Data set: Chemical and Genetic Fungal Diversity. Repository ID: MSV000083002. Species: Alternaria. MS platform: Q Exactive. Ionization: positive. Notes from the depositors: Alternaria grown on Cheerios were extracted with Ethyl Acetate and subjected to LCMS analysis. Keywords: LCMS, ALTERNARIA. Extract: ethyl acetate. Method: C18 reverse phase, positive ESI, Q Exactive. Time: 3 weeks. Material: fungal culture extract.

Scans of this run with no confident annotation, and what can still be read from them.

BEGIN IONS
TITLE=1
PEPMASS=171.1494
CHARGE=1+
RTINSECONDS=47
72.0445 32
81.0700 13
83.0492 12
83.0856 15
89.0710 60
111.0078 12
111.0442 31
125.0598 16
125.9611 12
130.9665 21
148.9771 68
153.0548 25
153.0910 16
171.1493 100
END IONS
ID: Best ion formula, uncertain: C9H19N2O+.

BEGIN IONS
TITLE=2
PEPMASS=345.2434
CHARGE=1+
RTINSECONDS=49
81.0700 10 C6H9+
95.0492 28 C6H7O+
95.0856 10 C7H11+
102.0915 100
109.1013 25 C8H13+
121.1013 10 C9H13+
123.0441 26 C7H7O2+
123.1169 23 C9H15+
155.0704 22 C8H11O3+ (C14H22 lost)
189.1640 10 C14H21+ (C8H12O3 lost)
191.1798 11 C14H23+ (C8H10O3 lost)
295.2050 12 C21H27O+ (CH6O2 lost)
327.2323 9 C22H31O2+ (H2O lost)
345.2408 19 C22H33O3+ (precursor)
END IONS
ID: Ion formula C22H33O3+; adduct and structure open.

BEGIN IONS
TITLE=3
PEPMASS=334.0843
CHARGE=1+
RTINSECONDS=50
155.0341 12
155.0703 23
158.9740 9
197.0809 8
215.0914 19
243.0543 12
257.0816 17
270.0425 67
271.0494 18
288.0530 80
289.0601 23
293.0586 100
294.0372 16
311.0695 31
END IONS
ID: Likely metal adduct ion.

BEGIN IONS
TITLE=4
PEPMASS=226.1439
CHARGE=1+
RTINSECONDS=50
95.0856 4
110.0602 8 C6H8NO+ (C6H12O2 lost)
151.0729 4
163.0741 11
165.0885 13
167.0704 4
180.0656 9
181.0860 100 C10H13O3+ (C2H7N lost)
182.0899 5
184.0968 3
195.0991 7
208.0606 4
209.1162 4
END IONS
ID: Best ion formula, uncertain: C12H20NO3+.

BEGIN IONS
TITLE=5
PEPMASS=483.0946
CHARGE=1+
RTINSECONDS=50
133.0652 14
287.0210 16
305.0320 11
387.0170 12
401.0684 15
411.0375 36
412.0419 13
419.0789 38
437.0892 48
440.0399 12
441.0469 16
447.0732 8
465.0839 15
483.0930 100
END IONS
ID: Mass differences fit H2O to 465.0839, C3H6 to 441.0469, CH2O2 to 437.0892, CH2O2 + H2O to 419.0789.

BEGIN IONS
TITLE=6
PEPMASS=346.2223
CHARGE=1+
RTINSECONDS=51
62.0603 6 C2H8NO+
81.0700 6 C6H9+
95.0492 12 C6H7O+
95.0857 4 C7H11+
102.0914 100 C5H12NO+
109.1013 13 C8H13+
121.1013 5 C9H13+
123.0441 13 C7H7O2+
123.1169 20 C9H15+
155.0703 8 C8H11O3+ (C9H21NO3 lost)
189.1642 5 C14H21+ (C3H11NO6 lost)
295.2073 5
329.2102 5
346.2218 64 C17H32NO6+ (precursor)
END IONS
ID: C17H32NO6+; most likely C17H31NO6 as [M+H]+. No structure assigned.

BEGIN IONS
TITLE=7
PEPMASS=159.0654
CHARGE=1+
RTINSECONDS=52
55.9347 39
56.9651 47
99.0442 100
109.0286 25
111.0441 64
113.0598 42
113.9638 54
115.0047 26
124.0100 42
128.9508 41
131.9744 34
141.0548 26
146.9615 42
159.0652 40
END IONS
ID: C7H11O4+; most likely C7H10O4 as [M+H]+. No structure assigned. Much of the strong signal is not assigned to this ion.

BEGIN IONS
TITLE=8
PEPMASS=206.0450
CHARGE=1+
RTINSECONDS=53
56.9651 4
97.9915 3
116.0020 2
135.0441 2
142.0281 6
146.0600 6
151.0332 3
164.0342 4 C8H6NO3+ (C2H2O lost)
173.0597 4
188.0343 74 C10H6NO3+ (H2O lost)
188.0702 11
189.0375 5
191.0705 2
206.0448 100 C10H8NO4+ (precursor)
END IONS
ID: C10H8NO4+; most likely C10H7NO4 as [M+H]+. No structure assigned.

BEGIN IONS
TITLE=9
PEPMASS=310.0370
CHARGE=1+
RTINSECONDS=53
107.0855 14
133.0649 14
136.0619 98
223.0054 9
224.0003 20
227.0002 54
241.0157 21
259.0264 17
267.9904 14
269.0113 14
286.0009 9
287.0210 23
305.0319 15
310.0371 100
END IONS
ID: Mass differences fit C3H6 to 267.9904. Small ions: 136.0619 C5H6N5+, 107.0855 C8H11+.

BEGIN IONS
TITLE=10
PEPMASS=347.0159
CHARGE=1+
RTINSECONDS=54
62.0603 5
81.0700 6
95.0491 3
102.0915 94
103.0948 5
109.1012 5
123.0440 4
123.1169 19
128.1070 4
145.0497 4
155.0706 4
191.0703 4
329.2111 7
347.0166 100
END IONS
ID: Small ions: 123.1169 C9H15+, 109.1012 C8H13+, 102.0915 C5H12NO+, 81.0700 C6H9+, 62.0603 C2H8NO+. Tentative formulas, best first: C13H17BrClN2O2+ (score 0.14, explains 72%).

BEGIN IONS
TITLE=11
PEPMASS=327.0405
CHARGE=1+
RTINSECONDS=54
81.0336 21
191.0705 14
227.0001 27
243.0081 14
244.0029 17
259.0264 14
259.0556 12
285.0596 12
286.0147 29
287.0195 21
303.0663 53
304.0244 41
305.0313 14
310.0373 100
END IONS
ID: Small ions: 81.0336 C5H5O+.

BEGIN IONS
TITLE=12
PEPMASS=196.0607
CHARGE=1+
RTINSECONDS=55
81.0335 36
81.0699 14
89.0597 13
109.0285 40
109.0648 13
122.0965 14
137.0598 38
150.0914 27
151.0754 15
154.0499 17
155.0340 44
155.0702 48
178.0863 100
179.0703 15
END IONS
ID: Ion formula C9H10NO4+; adduct and structure open.

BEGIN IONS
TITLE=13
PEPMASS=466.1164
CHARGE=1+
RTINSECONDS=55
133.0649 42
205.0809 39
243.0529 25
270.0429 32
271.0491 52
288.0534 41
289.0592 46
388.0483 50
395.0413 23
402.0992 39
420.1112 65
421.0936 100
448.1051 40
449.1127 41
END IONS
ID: Mass differences fit H2O to 448.1051, CH2O2 to 420.1112.

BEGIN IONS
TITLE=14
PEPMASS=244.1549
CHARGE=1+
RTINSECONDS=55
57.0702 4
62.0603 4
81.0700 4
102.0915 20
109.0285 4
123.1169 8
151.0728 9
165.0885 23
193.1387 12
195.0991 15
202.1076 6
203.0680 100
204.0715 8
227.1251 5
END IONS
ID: Ion formula C12H22NO4+; adduct and structure open. This scan alone may not settle the call. Much of the strong signal is not assigned to this ion.

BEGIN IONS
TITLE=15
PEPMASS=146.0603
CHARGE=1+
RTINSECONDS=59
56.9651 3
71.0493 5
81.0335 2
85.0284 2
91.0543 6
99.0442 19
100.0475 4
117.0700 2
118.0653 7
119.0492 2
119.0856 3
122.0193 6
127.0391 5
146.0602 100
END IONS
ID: Best ion formula, uncertain: C9H8NO+.

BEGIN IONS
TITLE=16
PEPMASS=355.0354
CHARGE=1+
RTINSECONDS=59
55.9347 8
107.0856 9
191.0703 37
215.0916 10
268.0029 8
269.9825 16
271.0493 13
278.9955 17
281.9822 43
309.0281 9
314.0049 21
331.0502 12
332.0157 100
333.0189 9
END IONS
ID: Likely metal adduct ion.

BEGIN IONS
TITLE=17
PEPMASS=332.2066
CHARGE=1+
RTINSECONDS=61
95.0491 15 C6H7O+
109.1013 24 C8H13+
121.1014 13 C9H13+
123.0442 14 C7H7O2+
149.0598 100 C9H9O2+ (C7H21NO4 lost)
155.0342 17 C7H7O4+ (C9H23NO2 lost)
155.0704 28 C8H11O3+ (C8H19NO3 lost)
191.0706 29
215.0911 18 C10H15O5+ (C6H15NO lost)
268.0479 14
271.0495 15
291.0112 19
291.0634 14
313.2168 15
END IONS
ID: Best ion formula, uncertain: C16H30NO6+.

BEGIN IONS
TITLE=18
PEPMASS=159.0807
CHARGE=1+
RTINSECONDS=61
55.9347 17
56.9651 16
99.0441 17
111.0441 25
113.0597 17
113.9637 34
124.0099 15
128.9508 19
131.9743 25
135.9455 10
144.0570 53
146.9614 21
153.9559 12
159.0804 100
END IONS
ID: C11H11O+; most likely C11H10O as [M+H]+. No structure assigned. Much of the strong signal is not assigned to this ion.

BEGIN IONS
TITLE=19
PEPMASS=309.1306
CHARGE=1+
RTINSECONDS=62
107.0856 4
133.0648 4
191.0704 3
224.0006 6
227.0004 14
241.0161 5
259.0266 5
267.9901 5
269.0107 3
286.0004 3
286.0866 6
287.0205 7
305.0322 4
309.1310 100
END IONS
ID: Likely metal adduct ion.

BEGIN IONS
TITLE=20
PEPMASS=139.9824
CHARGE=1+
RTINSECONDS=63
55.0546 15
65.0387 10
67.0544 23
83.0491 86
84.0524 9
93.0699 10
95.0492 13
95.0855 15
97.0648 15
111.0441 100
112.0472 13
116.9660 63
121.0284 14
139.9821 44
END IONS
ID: No confident match or formula.

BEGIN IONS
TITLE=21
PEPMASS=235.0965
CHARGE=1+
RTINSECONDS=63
81.0336 7 C5H5O+ (C8H10O3 lost)
109.0285 9 C6H5O2+ (C7H10O2 lost)
161.0960 9 C11H13O+ (C2H2O3 lost)
174.0675 5
175.0755 16 C11H11O2+ (C2H4O2 lost)
175.1115 5
179.1069 5 C11H15O2+ (C2O2 lost)
185.0601 6 C12H9O2+ (CH6O2 lost)
189.0911 19 C12H13O2+ (CH2O2 lost)
191.0703 44 C11H11O3+ (C2H4O lost)
207.0652 7 C11H11O4+ (C2H4 lost)
211.9416 6
217.0853 51 C13H13O3+ (H2O lost)
235.0960 100 C13H15O4+ (precursor)
END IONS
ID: C13H15O4+; most likely C13H14O4 as [M+H]+. No structure assigned.

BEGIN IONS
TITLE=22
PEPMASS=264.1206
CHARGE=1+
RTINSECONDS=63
67.0544 3
69.0699 4
81.0699 7 C6H9+ (C6H10NNaO4 lost)
95.0855 8 C7H11+ (C5H8NNaO4 lost)
109.1013 5 C8H13+ (C4H6NNaO4 lost)
121.1012 3
163.0755 4
168.0780 5
191.0703 13 C11H11O3+ (CH8NNaO lost)
223.0942 100 C10H16NaO4+ (C2H3N lost)
224.0975 7
233.0754 9
245.2264 6
END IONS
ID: Best ion formula, uncertain: C12H19NNaO4+.

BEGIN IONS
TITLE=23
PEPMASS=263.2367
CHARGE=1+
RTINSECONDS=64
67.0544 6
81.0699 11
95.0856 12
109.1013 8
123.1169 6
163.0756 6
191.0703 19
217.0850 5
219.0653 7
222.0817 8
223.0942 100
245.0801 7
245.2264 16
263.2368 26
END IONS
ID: Ion formula C18H31O+; adduct and structure open. Much of the strong signal is not assigned to this ion.

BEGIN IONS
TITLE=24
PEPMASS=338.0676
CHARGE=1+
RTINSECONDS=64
146.0601 6 C9H8NO+ (C3H10Cl2N2O3 lost)
158.0602 7 C10H8NO+ (C2H10Cl2N2O3 lost)
163.0866 5 C9H11N2O+ (C3H7Cl2NO3 lost)
176.0707 7 C10H10NO2+ (C2H8Cl2N2O2 lost)
184.1697 36
206.0368 6 C11H9ClNO+ (CH9ClN2O3 lost)
219.0323 7 C11H8ClN2O+ (CH10ClNO3 lost)
240.9669 8
255.0087 7 C11H9Cl2N2O+ (CH9NO3 lost)
273.0193 100 C11H11Cl2N2O2+ (CH7NO2 lost)
274.0223 7
285.0193 77 C12H11Cl2N2O2+ (2 H2O + NH3 lost)
286.0220 6
303.0297 32 C12H13Cl2N2O3+ (H2O + NH3 lost)
END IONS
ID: C12H18Cl2N3O4+; most likely C12H14Cl2N2O4 as [M+NH4]+. No structure assigned. Class: Benzene and substituted derivatives.
Possible structures for C12H14Cl2N2O4 [M+NH4]+ (probability): 0.18 NC(=O)c1ccc(C(O)C(CO)NC(=O)C(Cl)Cl)cc1; 0.12 O=CNc1ccc(C(O)C(CO)NC(=O)C(Cl)Cl)cc1 (in silico); 0.70 not listed

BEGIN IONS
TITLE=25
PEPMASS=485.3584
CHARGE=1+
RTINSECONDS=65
102.0914 83 C5H12NO+
123.1170 7 C9H15+
184.1696 26 C11H22NO+
257.0694 8
272.0802 14
275.0806 13
285.0646 30
295.0294 6
302.1955 12 C15H28NO5+ (C11H21NO lost)
303.0753 59
385.2679 6
439.1618 6
444.1350 6
485.3586 100 C26H49N2O6+ (precursor)
END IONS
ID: Best ion formula, uncertain: C26H49N2O6+. This scan alone may not settle the call.
Possible structures for C26H48N2O6 [M+H]+ (probability): 0.14 CC(O)N1C(C)(C)CC(OC(=O)CCC(=O)OC2CC(C)(C)N(C(C)O)C(C)(C)C2)CC1(C)C; 0.10 CC1(C)CC(OC(=O)CCC(=O)OC2CC(C)(C)N(CCO)C(C)(C)C2)CC(C)(C)N1CCO; 0.10 CCON1C(C)(C)CC(OC(=O)CCC(=O)OC2CC(C)(C)N(OCC)C(C)(C)C2)CC1(C)C; 0.04 CC1(C)CC(C(CC(=O)O)(C(=O)O)C2CC(C)(C)N(CCO)C(C)(C)C2)CC(C)(C)N1CCO; 0.62 not listed

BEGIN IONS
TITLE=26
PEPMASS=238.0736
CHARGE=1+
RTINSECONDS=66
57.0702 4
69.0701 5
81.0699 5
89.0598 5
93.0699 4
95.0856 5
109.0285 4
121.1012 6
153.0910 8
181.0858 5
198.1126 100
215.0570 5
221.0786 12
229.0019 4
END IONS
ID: Small ions: 121.1012 C9H13+, 89.0598 C4H9O2+, 69.0701 C5H9+.

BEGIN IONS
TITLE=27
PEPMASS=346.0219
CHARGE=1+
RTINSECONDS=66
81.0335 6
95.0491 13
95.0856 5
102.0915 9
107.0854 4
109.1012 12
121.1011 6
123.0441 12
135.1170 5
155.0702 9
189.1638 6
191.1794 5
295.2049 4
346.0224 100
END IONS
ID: Small ions: 155.0702 C8H11O3+, 135.1170 C10H15+, 123.0441 C7H7O2+, 121.1011 C9H13+, 109.1012 C8H13+, 107.0854 C8H11+, 102.0915 C5H12NO+, 95.0856 C7H11+, 95.0491 C6H7O+, 81.0335 C5H5O+. Tentative formulas, best first: C10H15NNaO7P2+ (score 0.25, explains 78%).

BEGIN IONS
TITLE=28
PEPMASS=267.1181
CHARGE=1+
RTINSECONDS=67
69.0700 7
81.0700 10
88.0757 8 C4H10NO+ (C4H6N5NaO2 lost)
95.0856 8
109.1012 4
121.1011 5
136.0619 7 C5H6N5+ (C3H10NNaO3 lost)
175.0708 7
205.0810 100 C6H10N6NaO+ (C2H6O2 lost)
227.0746 6
237.1071 20 C7H14N6NaO2+ (CH2O lost)
244.8861 4
245.0478 4
267.1199 11 C8H16N6NaO3+ (precursor)
END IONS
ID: C8H16N6NaO3+; most likely C8H16N6O3 as [M+Na]+. No structure assigned. This scan alone may not settle the call.
Possible structures for C8H16N6O3 [M+Na]+ (probability): 0.34 COCN(COC)c1nc(N)nc(NCO)n1; 0.07 COCNc1nc(NCO)nc(NCOC)n1; 0.04 COCNc1nc(N)nc(N(CO)COC)n1; 0.55 not listed

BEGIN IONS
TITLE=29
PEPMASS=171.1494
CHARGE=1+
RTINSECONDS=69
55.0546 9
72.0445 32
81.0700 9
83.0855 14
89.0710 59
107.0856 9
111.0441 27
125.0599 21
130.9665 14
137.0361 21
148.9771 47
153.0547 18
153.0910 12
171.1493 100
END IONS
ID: Best ion formula, uncertain: C9H19N2O+.
